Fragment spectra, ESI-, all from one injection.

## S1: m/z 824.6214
**Very strong (above 60% of base peak)** 305.2490 [C20H33O2-]
**Strong (25-60%)** 339.3260 [C22H43O2-]
**Medium (5-25%)** 457.0018
**Weak (below 5%)** 68.8881 428.8028
Call: Likely the lipid PE 42:3 (C47H88NO8P, [M-H]-). (p = 0.82).

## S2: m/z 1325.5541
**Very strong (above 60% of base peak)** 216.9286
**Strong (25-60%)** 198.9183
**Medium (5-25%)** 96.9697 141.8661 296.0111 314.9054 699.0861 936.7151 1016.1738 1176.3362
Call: Probably not a sample metabolite as such: salt cluster ion, CH24NO44P10Na8K2-. (p = 0.56).

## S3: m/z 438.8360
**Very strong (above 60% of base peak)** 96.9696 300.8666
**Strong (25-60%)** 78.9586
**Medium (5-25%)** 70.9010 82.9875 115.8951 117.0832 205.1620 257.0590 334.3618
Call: Reads as inorganic or metal-containing ion. This scan alone may not settle the call. (p = 0.78).

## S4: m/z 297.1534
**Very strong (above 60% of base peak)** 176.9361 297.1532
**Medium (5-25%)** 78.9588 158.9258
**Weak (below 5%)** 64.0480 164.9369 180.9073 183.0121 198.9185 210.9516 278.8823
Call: Reads as inorganic or metal-containing ion. (p = 0.80).

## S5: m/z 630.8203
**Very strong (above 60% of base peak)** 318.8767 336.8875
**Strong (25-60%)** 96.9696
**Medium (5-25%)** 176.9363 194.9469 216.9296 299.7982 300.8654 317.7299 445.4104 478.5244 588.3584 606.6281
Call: Reads as inorganic or metal-containing ion. (p = 0.80).

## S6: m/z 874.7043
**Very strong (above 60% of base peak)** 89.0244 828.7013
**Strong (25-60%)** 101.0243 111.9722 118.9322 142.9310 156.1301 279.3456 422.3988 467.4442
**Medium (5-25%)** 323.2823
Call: No formula scored well. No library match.

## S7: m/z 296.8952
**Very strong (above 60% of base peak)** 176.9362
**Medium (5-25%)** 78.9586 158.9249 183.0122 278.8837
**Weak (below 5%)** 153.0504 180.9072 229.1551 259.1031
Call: Reads as inorganic or metal-containing ion. (p = 0.80).

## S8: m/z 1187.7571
**Very strong (above 60% of base peak)** 1187.7546 [C61H114NaO16P2- (precursor)]
**Strong (25-60%)** 152.9959 255.2323 [C16H31O2-] 281.2481 [C18H33O2-]
**Medium (5-25%)** 96.9696 [H2O4P-] 396.4781 593.2275 788.0983 860.5461
Call: Tentatively CCCCCCC=CCCCCCCCC(=O)OC(COC(=O)CCCCCCCCCCCCCCCCC)COP(=O)(O)OCC(O)COP(=O)(O)OCC(O)COC(=O)CCCCCCCC=CCCCCCCCC or a related isomer (C61H116O16P2, [M+Na-2H]-). Likely class: Glycerophospholipids. Another ion of the same compound would help confirm this. (p = 0.51).

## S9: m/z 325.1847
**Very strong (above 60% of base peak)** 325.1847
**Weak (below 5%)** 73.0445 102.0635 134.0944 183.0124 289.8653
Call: Formula candidates: C18H29O3S-, score 0.21. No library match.

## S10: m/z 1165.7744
**Very strong (above 60% of base peak)** 152.9959 [C3H6O5P-]
**Strong (25-60%)** 255.2331 [C16H31O2-] 281.2488 [C18H33O2-] 435.2520 [C21H40O7P-] 1165.7738 [C61H115O16P2- (precursor)]
**Medium (5-25%)** 391.2262 [C19H36O6P-] 409.2364 [C19H38O7P-] 673.4829 [C37H70O8P-]
**Weak (below 5%)** 96.9695 171.0066 417.2400 [C21H38O6P-] 491.2807 571.2456 699.5009 729.5118 747.5193 809.4744
Call: C61H115O16P2-; most likely C61H116O16P2 as [M-H]-. No structure assigned. Likely class: Glycerophospholipids. (p = 0.93).
Structure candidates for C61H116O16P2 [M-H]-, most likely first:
CCCCCCCCC=CCCCCCCCC(=O)OCC(O)COP(=O)(O)OCC(O)COP(=O)(O)OCC(COC(=O)CCCCCCCCCCCCCCC)OC(=O)CCCCCCCC=CCCCCCCCC, p=8%
CCCCCCCCC=CCCCCCCCC(=O)OCC(O)COP(=O)(O)OCC(O)COP(=O)(O)OCC(COC(=O)CCCCCCCC=CCCCCCCCC)OC(=O)CCCCCCCCCCCCCCC, p=5%
not listed, p=87%

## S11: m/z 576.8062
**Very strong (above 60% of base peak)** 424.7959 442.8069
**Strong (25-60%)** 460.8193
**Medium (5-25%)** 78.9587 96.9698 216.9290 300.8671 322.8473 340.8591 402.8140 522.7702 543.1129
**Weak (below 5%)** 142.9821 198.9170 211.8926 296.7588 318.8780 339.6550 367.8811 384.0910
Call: Reads as inorganic or metal-containing ion. (p = 0.80).

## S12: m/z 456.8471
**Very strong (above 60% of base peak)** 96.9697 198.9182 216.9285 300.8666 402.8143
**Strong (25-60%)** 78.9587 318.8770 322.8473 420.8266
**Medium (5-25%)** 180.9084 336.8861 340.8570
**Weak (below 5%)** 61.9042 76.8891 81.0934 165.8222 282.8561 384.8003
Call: Reads as inorganic or metal-containing ion. (p = 0.80).

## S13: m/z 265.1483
**Very strong (above 60% of base peak)** 265.1482 [C12H25O4S- (precursor)]
**Medium (5-25%)** 96.9601 [HO4S- loss of C12H24]
**Weak (below 5%)** 91.3246
Call: C12H25O4S-; most likely C12H26O4S as [M-H]-. No structure assigned. Likely class: Organic sulfuric acids and derivatives. This scan alone may not settle the call. (p = 0.83).
Structure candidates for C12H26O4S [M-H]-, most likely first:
Dodecyl sulfate, CCCCCCCCCCCCOS(=O)(=O)O, p=26%
dodecan-5-yl hydrogen sulfate, CCCCCCCC(CCCC)OS(=O)(=O)O, p=3%
not listed, p=71%

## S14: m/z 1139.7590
**Very strong (above 60% of base peak)** 152.9959 [C3H6O5P-] 255.2325 [C16H31O2-]
**Strong (25-60%)** 78.9587 [O3P-] 409.2371 [C19H38O7P-] 1139.7520 [C59H113O16P2- (precursor)]
**Medium (5-25%)** 156.1574 192.2212 212.9250 281.2479 [C18H33O2-] 391.2251 [C19H36O6P-] 417.2436 [C28H33O3-] 672.2690 673.4854 735.8403 774.4403
Call: Tentative composition C59H113O16P2-. (p = 0.52).
Structure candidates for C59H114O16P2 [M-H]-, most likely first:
CCCCCCCCC=CCCCCCCCC(=O)OC(COC(=O)CCCCCCCCCCCCCCC)COP(=O)(O)OCC(O)COP(=O)(O)OCC(O)COC(=O)CCCCCCCCCCCCCCC, p=15%
CCCCCCCCC=CCCCCCCCC(=O)OCC(COP(=O)(O)OCC(O)COP(=O)(O)OCC(O)COC(=O)CCCCCCCCCCCCCCC)OC(=O)CCCCCCCCCCCCCCC, p=5%
not listed, p=80%

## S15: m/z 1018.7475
**Very strong (above 60% of base peak)** 101.0245 [C4H5O3-] 972.7319
**Strong (25-60%)** 89.0242 [C3H5O3-] 179.0564 [C6H11O6-] 648.6331 [C42H82NO3-]
**Medium (5-25%)** 175.9661 268.1153 307.2734 438.9081
Call: Tentative composition C55H104NO15-. (p = 0.59).

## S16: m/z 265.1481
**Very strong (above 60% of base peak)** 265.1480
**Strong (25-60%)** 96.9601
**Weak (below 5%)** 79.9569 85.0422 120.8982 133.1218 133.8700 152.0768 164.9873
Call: Formula candidates: C12H25O4S-, score 0.28. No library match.

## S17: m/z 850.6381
**Very strong (above 60% of base peak)** 305.2490 [C20H33O2-]
**Strong (25-60%)** 365.3424 [C24H45O2-]
**Medium (5-25%)** 508.9189 567.4738 633.1144 800.6750
**Weak (below 5%)** 83.0502 [C5H7O-] 163.0067 333.1812 504.0432
Call: Likely the lipid PE 44:4 (C49H90NO8P, [M-H]-). (p = 0.72).

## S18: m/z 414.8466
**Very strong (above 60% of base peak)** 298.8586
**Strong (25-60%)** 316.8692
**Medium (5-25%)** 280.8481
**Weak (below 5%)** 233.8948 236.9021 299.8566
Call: Reads as inorganic or metal-containing ion. (p = 0.80).

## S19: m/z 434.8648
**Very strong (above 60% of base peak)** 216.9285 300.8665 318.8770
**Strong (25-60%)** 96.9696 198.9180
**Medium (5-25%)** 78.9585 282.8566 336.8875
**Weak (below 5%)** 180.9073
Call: Reads as inorganic or metal-containing ion. (p = 0.80).

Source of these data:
Sample origin: Homo sapiens
Instrument: Thermo Q Exactive Orbitrap
This injection: material: LNCaP AI cells; strain: LNCaP AI; method: negative polarity, reversed-phase C18; extract: butanol-methanol (1:1); chromatography: Reversed phase; Acquity CSH C18 (100 x 2.1mm, 1.7um)
Title: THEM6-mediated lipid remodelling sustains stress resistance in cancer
